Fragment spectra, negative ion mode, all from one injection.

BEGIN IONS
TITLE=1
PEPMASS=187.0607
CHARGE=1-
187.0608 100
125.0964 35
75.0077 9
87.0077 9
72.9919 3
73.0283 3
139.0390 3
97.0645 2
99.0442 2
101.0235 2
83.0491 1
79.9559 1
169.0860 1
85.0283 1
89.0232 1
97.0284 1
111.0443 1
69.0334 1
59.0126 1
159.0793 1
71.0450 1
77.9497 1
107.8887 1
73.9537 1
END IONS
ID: Composition C8H11O5-; not identified further. May be an in-source fragment. Retention time: 511 s.

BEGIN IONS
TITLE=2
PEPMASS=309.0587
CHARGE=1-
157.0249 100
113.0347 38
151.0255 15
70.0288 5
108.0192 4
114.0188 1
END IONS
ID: Formula: undetermined. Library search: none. Retention time: 513 s.

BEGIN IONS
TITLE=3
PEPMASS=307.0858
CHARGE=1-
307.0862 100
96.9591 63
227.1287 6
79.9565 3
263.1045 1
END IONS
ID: Ion formula probably C12H17O9-. The selected precursor is its M+2 isotope peak. Retention time: 521 s.

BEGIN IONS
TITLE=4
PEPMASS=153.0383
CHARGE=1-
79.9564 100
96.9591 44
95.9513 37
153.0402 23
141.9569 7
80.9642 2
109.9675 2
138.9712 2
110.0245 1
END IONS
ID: Likely multiply charged ion. Another ion of the same compound would help confirm this. Retention time: 527 s.

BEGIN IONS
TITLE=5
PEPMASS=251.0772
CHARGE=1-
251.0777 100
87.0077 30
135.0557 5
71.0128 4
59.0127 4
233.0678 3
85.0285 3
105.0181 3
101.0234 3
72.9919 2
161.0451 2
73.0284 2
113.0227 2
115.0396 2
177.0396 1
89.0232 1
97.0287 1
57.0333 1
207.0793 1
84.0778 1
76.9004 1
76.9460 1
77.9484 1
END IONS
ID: C9H15O8-; most likely C9H16O8 as [M-H]-. No structure assigned. Retention time: 531 s.

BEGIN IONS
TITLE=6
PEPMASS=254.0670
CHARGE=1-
254.0675 100 C11H12NO6- precursor
128.0345 16 C5H6NO3-
210.0776 9 C10H12NO4- (loss of CO2)
69.0336 6
182.0821 4 C9H12NO3- (loss of C2O3)
125.0234 2
141.0424 2
154.0500 1
142.0500 1
96.0446 1
59.0128 1
226.0717 1
152.0347 1
71.0125 1
236.0561 1
212.0572 1
END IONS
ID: Ion formula probably C11H12NO6-. This spectrum alone may not be enough to confirm it. Retention time: 575 s.

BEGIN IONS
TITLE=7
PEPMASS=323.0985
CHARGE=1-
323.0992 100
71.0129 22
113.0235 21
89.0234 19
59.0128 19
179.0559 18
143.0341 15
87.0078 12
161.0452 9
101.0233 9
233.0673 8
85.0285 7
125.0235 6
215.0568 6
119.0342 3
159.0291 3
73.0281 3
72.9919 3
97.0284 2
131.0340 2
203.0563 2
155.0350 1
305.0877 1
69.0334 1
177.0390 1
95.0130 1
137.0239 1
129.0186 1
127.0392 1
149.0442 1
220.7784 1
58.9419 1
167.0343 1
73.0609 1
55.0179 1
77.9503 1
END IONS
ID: Ion formula probably C12H19O10-. Another ion of the same compound would help confirm this. Retention time: 641 s.

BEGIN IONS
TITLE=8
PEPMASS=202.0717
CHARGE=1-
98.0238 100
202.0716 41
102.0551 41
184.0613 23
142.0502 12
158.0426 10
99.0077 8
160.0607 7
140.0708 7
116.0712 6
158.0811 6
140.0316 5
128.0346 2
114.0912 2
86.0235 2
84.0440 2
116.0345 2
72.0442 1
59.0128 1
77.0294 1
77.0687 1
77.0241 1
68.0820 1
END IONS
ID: Mass differences fit H2O to 184.0613, C2H4O2 to 142.0502. Small ions: 116.0712 C5H10NO2-. Formula: undetermined. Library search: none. Retention time: 655 s.

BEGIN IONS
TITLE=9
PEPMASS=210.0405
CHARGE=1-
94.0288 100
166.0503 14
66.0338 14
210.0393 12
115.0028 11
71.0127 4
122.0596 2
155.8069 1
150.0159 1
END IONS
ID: C9H8NO5-; most likely C9H9NO5 as [M-H]-. No structure assigned. Retention time: 683 s.

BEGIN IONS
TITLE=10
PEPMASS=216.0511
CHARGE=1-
216.0513 100 C8H10NO6- precursor
198.0406 87 C8H8NO5- (loss of H2O)
154.0500 46
172.0609 31 C7H10NO4- (loss of CO2)
84.0445 26
126.0552 12
128.0343 9
82.0285 5
128.0706 4
88.0391 4
110.0601 2
76.9011 2
170.0450 2
87.0079 2
96.0443 2
142.0497 2
76.9060 2
107.8911 1
76.9119 1
77.9519 1
96.8930 1
88.0169 1
76.8889 1
156.0626 1
76.9682 1
115.0030 1
88.0093 1
84.0730 1
76.9731 1
99.0386 1
70.0286 1
118.8729 1
202.0000 1
58.9430 1
END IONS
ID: Ion formula probably C8H10NO6-. Another ion of the same compound would help confirm this. Retention time: 691 s.

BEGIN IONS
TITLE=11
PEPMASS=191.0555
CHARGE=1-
173.0451 100 C7H9O5- (loss of H2O)
191.0560 73 C7H11O6- precursor
129.0185 48
129.0549 12
85.0284 12
147.0293 9 C5H7O5- (loss of C2H4O)
101.0234 8
111.0437 6
145.0493 6
57.0332 6
103.0387 5
107.8847 1
58.9388 1
73.0280 1
83.0487 1
97.1308 1
67.8915 1
END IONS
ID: Ion formula probably C7H11O6-. Another ion of the same compound would help confirm this. Retention time: 692 s.

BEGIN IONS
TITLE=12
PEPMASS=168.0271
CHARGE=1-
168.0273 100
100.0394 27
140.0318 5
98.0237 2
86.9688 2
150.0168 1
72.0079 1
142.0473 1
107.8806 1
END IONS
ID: Reads as salt cluster ion (C5H7NO4Na-). Retention time: 699 s.

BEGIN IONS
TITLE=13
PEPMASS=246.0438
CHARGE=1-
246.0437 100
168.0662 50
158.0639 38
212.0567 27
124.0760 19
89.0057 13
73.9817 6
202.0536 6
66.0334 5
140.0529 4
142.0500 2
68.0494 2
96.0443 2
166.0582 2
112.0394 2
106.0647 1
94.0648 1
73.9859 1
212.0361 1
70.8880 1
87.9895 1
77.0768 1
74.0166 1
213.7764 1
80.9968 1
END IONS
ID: Mass differences fit H2S to 212.0567, CO2 to 202.0536. Tentative formulas, best first: C9H12NO5S-, score 0.42. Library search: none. Retention time: 699 s.

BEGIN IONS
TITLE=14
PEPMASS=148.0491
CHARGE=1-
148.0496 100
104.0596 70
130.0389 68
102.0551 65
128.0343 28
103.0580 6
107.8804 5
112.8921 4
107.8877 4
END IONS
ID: Mass differences fit H2O to 130.0389, CO2 to 104.0596. Formula: undetermined. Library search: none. Retention time: 701 s.

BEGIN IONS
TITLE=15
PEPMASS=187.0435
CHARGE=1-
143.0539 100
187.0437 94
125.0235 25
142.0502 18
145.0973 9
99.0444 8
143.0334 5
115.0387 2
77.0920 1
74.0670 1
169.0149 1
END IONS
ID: Mass differences fit CO2 to 143.0539. Tentative formulas, best first: C8H11O3S-, score 0.70. The first would be C8H12O3S as [M-H]-. Assuming C8H11O3S-: assigned ions: 143.0539 C7H11OS-, 99.0444 C5H7O2-. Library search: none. Retention time: 715 s.

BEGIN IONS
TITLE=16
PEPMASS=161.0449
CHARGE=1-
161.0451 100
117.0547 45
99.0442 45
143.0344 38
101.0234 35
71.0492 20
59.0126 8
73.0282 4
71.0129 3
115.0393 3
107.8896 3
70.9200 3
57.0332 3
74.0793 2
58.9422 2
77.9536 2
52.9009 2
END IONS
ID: Ion formula probably C6H9O5-. Another ion of the same compound would help confirm this. Retention time: 723 s.

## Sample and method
Species: Homo sapiens
Acquired on: Thermo Q Exactive HF hybrid Orbitrap
Clinical group: not peanut allergic (tolerant)
Material: feces
Run details: allergic infant: Tolerant 8 yrs; chromatography: HILIC; SeQuant ZIC-pHILIC (150 x 2.1 mm,5um)
Title: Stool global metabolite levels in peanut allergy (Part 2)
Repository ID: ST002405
